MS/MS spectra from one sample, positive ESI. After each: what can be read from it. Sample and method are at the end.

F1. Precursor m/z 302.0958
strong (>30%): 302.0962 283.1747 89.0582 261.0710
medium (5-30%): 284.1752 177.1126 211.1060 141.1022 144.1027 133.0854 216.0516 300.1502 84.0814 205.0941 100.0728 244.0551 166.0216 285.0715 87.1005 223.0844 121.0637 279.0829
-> No formula scored well. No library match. RT = 2.2 min

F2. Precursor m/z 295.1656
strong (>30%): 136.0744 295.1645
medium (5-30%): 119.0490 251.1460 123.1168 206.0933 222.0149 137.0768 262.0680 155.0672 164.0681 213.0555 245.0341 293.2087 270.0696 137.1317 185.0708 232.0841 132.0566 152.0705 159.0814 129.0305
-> Ion C15H23N2O4+, likely [M+H]+ of C15H22N2O4; structure open. Likely class: Carboxylic acids and derivatives. Estimated probability 0.83. RT = 2.1 min.
Fragment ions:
119.0490: C8H7O+
123.1168: C9H15+
136.0744: C8H10NO+
137.1317: C10H17+
152.0705: C8H10NO2+
295.1645: C15H23N2O4+ (precursor)

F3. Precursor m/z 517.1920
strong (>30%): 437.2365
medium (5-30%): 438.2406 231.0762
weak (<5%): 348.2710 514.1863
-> Best ion formula, uncertain: C18H38NaO13S+. Another ion of the same compound would help confirm this. RT = 2.4 min

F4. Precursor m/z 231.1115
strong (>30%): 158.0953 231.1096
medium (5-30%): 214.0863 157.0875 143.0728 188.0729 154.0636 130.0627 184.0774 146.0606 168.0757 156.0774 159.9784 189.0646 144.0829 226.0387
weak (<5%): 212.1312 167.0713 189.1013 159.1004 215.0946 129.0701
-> Candidate ion formulas, none certain: C13H15N2O2+ 0.81. If right, neutral C13H14N2O2, [M+H]+. Assuming C13H15N2O2+: assigned ions: 189.1013 C11H13N2O+, 189.0646 C10H9N2O2+, 158.0953 C11H12N+, 154.0636 C11H8N+, 129.0701 C10H9+. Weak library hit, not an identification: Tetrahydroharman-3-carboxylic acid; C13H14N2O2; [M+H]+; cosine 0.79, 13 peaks. RT = 2.1 min

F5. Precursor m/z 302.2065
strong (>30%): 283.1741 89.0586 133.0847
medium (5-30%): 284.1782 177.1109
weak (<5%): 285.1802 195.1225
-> Likely magnesium adduct ion: MgC16H31O2Na+. Estimated probability 0.53. RT = 2.1 min

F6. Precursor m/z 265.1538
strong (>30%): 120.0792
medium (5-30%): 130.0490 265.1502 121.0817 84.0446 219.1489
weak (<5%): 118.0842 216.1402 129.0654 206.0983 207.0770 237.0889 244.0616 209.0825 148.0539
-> Ion C14H21N2O3+, likely [M+H]+ of C14H20N2O3; structure open. A better scan would help confirm this. Estimated probability 0.90. RT = 2.1 min.
Fragment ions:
84.0446: C4H6NO+
120.0792: C8H10N+
129.0654: C5H9N2O2+
130.0490: C5H8NO3+
219.1489: C13H19N2O+ loss of CH2O2
265.1502: C14H21N2O3+ (precursor)
Chance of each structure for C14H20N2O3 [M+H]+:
0.14 Phenylalanylvaline, CC(C)C(NC(=O)C(N)Cc1ccccc1)C(=O)O
0.86 none of these

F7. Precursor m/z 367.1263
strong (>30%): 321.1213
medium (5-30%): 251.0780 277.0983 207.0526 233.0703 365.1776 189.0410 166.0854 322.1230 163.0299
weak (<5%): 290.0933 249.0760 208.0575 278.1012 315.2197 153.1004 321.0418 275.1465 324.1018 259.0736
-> Best ion formula, uncertain: C20H19N2O5+. A better scan would help confirm this. Estimated probability 0.79. RT = 2.1 min.
Fragment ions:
166.0854: C9H12NO2+
207.0526: C10H9NO4+•
233.0703: C15H9N2O+
251.0780: C12H13NO5+•
321.1213: C19H17N2O3+ loss of CH2O2

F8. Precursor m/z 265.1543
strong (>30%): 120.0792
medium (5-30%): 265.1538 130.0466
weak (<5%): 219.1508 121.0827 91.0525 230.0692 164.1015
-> Ion C14H21N2O3+, likely [M+H]+ of C14H20N2O3; structure open. A better scan would help confirm this. Estimated probability 0.90. RT = 2.1 min.
Fragment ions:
120.0792: C8H10N+
265.1538: C14H21N2O3+ (precursor)
Chance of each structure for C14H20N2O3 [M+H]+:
0.14 Phenylalanylvaline, CC(C)C(NC(=O)C(N)Cc1ccccc1)C(=O)O
0.86 none of these

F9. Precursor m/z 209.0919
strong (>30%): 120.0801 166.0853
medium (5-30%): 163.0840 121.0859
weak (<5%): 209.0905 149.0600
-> [M+H]+ of C10H12N2O3, probably N-carbamoylphenylalanine, NC(=O)NC(Cc1ccccc1)C(=O)O. Estimated probability 0.75. RT = 2.4 min.
Fragment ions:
120.0801: C8H10N+ phenylalanine immonium
166.0853: C9H12NO2+ loss of HNCO
209.0905: C10H13N2O3+ (precursor)
Chance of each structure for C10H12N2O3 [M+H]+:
0.75 N-carbamoylphenylalanine, NC(=O)NC(Cc1ccccc1)C(=O)O
0.25 none of these

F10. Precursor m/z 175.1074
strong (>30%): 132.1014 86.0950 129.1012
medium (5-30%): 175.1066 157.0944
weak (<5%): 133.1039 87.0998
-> Best ion formula, uncertain: C7H15N2O3+. The call may need more than this one scan. Estimated probability 0.58. RT = 2.0 min.
Fragment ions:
86.0950: C5H12N+ loss of C2H3NO3
129.1012: C6H13N2O+ loss of CH2O2
132.1014: C6H14NO2+ loss of HNCO
175.1066: C7H15N2O3+ (precursor)
Chance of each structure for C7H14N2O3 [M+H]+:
0.23 CC(C)CC(NC(N)=O)C(=O)O
0.05 2-(carbamoylamino)-3-methylpentanoic acid, CCC(C)C(NC(N)=O)C(=O)O
0.72 none of these

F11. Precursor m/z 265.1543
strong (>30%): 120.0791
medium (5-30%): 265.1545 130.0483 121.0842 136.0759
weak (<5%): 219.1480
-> The ion is C14H21N2O3+. A better scan would help confirm this. RT = 2.1 min

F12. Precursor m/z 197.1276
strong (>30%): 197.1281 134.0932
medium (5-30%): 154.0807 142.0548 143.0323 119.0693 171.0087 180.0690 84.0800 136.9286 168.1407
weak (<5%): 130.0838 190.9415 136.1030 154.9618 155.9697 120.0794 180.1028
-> Low-mass fragments fit 120.0794 C8H10N+, 84.0800 C5H10N+. No formula scored well. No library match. RT = 2.0 min

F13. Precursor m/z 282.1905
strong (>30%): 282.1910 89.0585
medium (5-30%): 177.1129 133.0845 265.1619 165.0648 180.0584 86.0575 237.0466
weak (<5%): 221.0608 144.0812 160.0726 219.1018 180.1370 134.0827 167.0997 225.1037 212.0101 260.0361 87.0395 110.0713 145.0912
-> Best ion formula, uncertain: C12H28NO6+. Estimated probability 0.68. RT = 2.4 min.
Fragment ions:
89.0585: C4H9O2+
133.0845: C6H13O3+
177.1129: C11H15NO+•
180.1370: C11H18NO+
265.1619: C12H25O6+ loss of NH3
282.1910: C12H28NO6+ (precursor)

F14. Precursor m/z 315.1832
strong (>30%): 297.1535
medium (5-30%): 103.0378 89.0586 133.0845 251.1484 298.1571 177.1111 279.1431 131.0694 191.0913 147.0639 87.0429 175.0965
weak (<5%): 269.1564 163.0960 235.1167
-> Likely magnesium adduct ion: MgC15H31O3S+. Estimated probability 0.50. RT = 2.2 min

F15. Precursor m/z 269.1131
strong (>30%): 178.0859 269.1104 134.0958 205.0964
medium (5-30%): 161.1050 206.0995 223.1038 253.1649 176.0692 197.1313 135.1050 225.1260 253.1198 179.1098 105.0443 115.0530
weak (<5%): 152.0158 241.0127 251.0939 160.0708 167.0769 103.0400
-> Ion C12H17N2O5+, likely [M+H]+ of C12H16N2O5; structure open. A better scan would help confirm this. Estimated probability 0.70. RT = 2.2 min.
Fragment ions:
105.0443: C6H5N2+
115.0530: C9H7+
134.0958: C9H12N+
176.0692: C10H10NO2+ loss of C2H7NO3
178.0859: C10H12NO2+ loss of C2H5NO3
205.0964: C11H13N2O2+ loss of CH2O2 + H2O
269.1104: C12H17N2O5+ (precursor)

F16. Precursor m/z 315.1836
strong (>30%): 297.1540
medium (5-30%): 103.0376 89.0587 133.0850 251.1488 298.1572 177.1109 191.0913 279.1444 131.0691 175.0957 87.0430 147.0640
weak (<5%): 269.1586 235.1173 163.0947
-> Likely magnesium adduct ion: MgC15H31O3S+. Estimated probability 0.50. RT = 2.2 min

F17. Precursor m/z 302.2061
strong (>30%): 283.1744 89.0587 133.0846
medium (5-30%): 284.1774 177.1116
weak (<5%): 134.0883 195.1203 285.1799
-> Likely magnesium adduct ion: MgC16H31O2Na+. Estimated probability 0.53. RT = 2.1 min

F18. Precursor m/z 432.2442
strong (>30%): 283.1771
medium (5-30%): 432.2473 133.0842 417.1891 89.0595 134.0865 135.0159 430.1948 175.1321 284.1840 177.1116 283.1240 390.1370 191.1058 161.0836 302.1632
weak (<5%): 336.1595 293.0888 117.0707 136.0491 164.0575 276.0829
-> Best ion formula, uncertain: C18H34N5O7+. Another ion of the same compound would help confirm this. Estimated probability 0.66. RT = 2.2 min.
Fragment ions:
89.0595: C4H9O2+
136.0491: C6H6N3O+
175.1321: C9H19O3+
191.1058: C12H15O2+
283.1240: C8H19N4O7+
432.2473: C18H34N5O7+ (precursor)

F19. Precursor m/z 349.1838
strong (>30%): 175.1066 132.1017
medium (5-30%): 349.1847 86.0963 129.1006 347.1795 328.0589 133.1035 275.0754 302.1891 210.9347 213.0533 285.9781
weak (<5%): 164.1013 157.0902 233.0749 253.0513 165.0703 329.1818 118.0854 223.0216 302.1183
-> Low-mass fragments fit 132.1017 C6H14NO2+, 86.0963 C5H12N+. No formula scored well. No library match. RT = 2.1 min

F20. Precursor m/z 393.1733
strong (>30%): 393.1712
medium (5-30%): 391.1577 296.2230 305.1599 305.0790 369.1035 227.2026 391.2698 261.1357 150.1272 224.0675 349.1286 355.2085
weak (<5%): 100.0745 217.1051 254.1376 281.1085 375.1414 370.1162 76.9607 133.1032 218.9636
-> Low-mass fragments fit 150.1272 C10H16N+. No formula scored well. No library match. RT = 2.1 min

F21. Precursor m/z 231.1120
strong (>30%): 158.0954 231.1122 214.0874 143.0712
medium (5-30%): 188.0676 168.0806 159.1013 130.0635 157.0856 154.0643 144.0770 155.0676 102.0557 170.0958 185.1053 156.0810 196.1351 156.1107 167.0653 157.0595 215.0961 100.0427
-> [M+H]+ of C13H14N2O2, probably Tetrahydroharman-3-carboxylic acid, CC1NC(C(=O)O)Cc2c1[nH]c1ccccc21. Likely class: Harmala alkaloids. A better scan would help confirm this. Estimated probability 0.79. RT = 2.2 min.
Fragment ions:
130.0635: C9H8N+ indolylmethyl (quinolinium)
154.0643: C11H8N+ loss of C2H7NO2
158.0954: C11H12N+ loss of C2H3NO2
168.0806: C12H10N+ loss of CH5NO2
170.0958: C12H12N+ loss of CH3NO2
231.1122: C13H15N2O2+ (precursor)
Chance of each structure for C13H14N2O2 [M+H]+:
0.79 Tetrahydroharman-3-carboxylic acid, CC1NC(C(=O)O)Cc2c1[nH]c1ccccc21
0.21 none of these

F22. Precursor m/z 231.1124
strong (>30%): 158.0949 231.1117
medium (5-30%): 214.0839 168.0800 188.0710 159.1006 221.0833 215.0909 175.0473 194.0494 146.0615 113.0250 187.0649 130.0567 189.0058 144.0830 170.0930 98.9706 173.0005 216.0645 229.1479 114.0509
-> Tentatively Tetrahydroharman-3-carboxylic acid, CC1NC(C(=O)O)Cc2c1[nH]c1ccccc21 or a related isomer (C13H14N2O2, [M+H]+). Estimated probability 0.58. RT = 2.1 min.
Fragment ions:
158.0949: C11H12N+ loss of C2H3NO2
168.0800: C12H10N+ loss of CH5NO2
231.1117: C13H15N2O2+ (precursor)
Chance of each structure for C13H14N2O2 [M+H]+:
0.40 Tetrahydroharman-3-carboxylic acid, CC1NC(C(=O)O)Cc2c1[nH]c1ccccc21
0.60 none of these

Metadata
Organism or sample type: Homo sapiens
Mass spectrometer: maXis impact HD
Preparation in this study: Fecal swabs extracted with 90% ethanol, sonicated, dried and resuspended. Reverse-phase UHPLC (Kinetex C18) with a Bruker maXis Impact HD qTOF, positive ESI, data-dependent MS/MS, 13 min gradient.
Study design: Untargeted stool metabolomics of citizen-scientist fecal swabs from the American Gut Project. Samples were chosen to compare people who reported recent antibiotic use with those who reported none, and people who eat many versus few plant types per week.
Material: stool (fecal swab)
Method: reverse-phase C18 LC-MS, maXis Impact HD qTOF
Extract: 90% ethanol-water
Dataset: American Gut Phase 1 - Metabolomics
